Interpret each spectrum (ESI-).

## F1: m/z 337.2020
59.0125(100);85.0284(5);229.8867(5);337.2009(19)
Likely formula C19H30O5 ([M-H]-, ion C19H29O5-). Collision energy 27.5.

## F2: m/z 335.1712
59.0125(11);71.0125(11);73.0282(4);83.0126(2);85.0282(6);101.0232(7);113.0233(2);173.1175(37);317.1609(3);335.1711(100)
Formula candidates: C16H23N4O4- 0.08. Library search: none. Collision energy 27.5.

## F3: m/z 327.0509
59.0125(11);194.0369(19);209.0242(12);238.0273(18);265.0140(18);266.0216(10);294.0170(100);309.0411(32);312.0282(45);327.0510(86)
Likely formula C17H12O7 ([M-H]-, ion C17H11O7-). Confidence 0.79. Collision energy 27.5.
Peaks:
- 327.0510 C17H11O7- (precursor)
- 309.0411 C17H9O6- (H2O lost)

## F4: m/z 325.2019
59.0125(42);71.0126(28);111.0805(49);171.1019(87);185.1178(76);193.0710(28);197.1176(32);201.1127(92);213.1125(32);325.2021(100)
No confident formula. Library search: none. Collision energy 27.5.

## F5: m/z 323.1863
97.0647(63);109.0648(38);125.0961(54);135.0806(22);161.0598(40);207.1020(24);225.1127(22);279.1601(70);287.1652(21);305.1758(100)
Neutral losses: H2O to 305.1758, 2 H2O to 287.1652. No confident formula. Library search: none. Collision energy 27.5.

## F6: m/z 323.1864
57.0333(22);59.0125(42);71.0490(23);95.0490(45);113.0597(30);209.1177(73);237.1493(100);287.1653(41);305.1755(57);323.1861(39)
Neutral losses: H2O to 305.1755, 2 H2O to 287.1653. No confident formula. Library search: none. Collision energy 27.5.

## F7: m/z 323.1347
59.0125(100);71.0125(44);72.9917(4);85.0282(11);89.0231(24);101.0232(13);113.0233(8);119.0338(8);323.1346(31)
Ion formula probably C13H23O9-. This spectrum alone may not be enough to confirm it. Collision energy 27.5.

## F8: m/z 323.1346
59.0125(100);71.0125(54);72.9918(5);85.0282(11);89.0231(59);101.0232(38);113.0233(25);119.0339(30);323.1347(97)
Ion formula probably C13H23O9-. This spectrum alone may not be enough to confirm it. Collision energy 27.5.

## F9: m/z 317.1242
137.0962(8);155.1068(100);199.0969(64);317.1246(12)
Formula candidates: C15H17N4O4- 0.09. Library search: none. Collision energy 27.5.

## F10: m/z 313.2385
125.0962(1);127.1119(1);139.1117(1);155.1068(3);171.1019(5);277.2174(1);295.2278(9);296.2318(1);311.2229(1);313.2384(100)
Ion formula probably C18H33O4-. This spectrum alone may not be enough to confirm it. Confidence 0.79. Collision energy 27.5.
Peaks:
- 313.2384 C18H33O4- (precursor)
- 295.2278 C18H31O3- (H2O lost)
- 277.2174 C18H29O2- (2 H2O lost)
- 171.1019 C9H15O3-

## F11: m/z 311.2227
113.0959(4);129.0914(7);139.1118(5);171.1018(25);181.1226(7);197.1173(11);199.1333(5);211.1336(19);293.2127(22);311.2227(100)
Ion formula probably C18H31O4-. This spectrum alone may not be enough to confirm it. Collision energy 27.5.

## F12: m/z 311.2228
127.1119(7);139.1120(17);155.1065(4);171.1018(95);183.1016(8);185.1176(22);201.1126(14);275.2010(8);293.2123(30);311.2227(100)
Ion formula probably C18H31O4-. This spectrum alone may not be enough to confirm it. Collision energy 27.5.

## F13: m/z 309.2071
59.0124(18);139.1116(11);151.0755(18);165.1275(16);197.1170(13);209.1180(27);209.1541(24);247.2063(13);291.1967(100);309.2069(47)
Neutral losses: H2O to 291.1967. Formula candidates: C18H29O4- 0.95. Under C18H29O4-: peaks explained: 291.1967 C18H27O3-, 247.2063 C17H27O-, 209.1541 C13H21O2-, 209.1180 C12H17O3-. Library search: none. Collision energy 27.5.

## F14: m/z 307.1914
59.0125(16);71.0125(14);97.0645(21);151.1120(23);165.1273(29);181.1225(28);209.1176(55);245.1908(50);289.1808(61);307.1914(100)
Neutral losses: H2O to 289.1808. No confident formula. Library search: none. Collision energy 27.5.

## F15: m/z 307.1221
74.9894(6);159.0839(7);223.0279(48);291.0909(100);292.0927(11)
Formula candidates: C13H23O6S- 0.14. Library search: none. Collision energy 27.5.

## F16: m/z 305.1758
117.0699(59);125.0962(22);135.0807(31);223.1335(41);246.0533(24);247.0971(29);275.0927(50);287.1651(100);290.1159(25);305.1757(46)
Likely formula C18H26O4 ([M-H]-, ion C18H25O4-). Collision energy 27.5.

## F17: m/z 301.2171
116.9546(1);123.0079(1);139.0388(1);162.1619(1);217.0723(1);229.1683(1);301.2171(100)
Ion formula probably C20H29O2-. Collision energy 27.5.

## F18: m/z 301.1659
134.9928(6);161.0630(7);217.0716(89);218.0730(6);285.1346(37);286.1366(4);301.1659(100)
Formula candidates: C15H25O6- 0.63. The first would be C15H26O6 as [M-H]-. Under C15H25O6-: fragments: 285.1346 C14H21O6-, 217.0716 C9H13O6-, 134.9928 C3H3O6-. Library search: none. Collision energy 27.5.

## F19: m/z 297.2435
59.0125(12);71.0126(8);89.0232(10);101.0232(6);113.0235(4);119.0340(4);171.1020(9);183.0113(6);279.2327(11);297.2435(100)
The ion is C18H33O3-. Collision energy 27.5.

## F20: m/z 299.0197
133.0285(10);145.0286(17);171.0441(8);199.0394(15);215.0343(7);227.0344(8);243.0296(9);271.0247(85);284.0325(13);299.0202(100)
Neutral losses: CO to 271.0247. No confident formula. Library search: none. Collision energy 27.5.

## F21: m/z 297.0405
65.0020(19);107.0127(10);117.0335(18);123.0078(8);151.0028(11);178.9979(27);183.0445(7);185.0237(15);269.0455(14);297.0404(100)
Neutral losses: CO to 269.0455. No confident formula. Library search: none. Collision energy 27.5.

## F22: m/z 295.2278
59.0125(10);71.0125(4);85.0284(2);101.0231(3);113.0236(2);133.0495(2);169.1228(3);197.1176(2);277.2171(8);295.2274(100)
The ion is C18H31O3-. Collision energy 27.5.

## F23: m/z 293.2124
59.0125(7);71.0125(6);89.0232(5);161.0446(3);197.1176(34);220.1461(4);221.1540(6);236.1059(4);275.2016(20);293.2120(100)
Neutral losses: H2O to 275.2016. No confident formula. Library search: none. Collision energy 27.5.

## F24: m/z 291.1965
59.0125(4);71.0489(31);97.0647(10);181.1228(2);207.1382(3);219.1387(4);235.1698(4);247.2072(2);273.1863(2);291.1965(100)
Ion formula probably C18H27O3-. This spectrum alone may not be enough to confirm it. Collision energy 27.5.

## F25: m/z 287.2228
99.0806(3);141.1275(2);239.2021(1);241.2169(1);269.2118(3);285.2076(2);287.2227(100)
The ion is C16H31O4-. Collision energy 27.5.

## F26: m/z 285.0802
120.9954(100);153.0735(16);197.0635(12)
Ion formula probably C13H17O5S-. Collision energy 27.5.

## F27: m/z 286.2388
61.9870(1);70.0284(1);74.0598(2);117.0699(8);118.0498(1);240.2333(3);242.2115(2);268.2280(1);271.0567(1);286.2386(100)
Neutral losses: H2O to 268.2280, CH2O2 to 240.2333. No confident formula. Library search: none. Collision energy 27.5.

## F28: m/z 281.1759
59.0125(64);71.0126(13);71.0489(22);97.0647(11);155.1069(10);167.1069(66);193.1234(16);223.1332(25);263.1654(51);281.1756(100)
Neutral losses: H2O to 263.1654. No confident formula. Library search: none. Collision energy 27.5.

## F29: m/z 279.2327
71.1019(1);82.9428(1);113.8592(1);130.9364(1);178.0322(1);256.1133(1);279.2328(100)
Ion formula probably C18H31O2-. Collision energy 27.5.

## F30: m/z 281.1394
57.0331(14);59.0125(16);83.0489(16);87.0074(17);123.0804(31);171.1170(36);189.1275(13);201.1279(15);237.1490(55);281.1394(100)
Neutral losses: CO2 to 237.1490. No confident formula. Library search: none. Collision energy 27.5.

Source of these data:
Source given for the study: Oenanthe javanica
Instrument: Q Exactive
Dataset: Reference metabolome of Oenanthe javanica, several tissues, redundant spectra removed
